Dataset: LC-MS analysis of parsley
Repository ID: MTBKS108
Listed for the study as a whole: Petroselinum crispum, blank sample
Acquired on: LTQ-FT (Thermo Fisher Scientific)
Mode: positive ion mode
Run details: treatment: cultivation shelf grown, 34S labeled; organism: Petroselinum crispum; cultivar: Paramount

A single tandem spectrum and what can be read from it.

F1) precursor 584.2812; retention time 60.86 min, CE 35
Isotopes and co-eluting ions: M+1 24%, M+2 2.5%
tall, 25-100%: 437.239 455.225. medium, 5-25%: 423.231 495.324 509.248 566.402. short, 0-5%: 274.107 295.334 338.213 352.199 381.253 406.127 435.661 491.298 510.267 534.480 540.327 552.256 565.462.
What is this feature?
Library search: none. Formula candidates: C27H42N3O11+ (score 0.09, explains 64%).
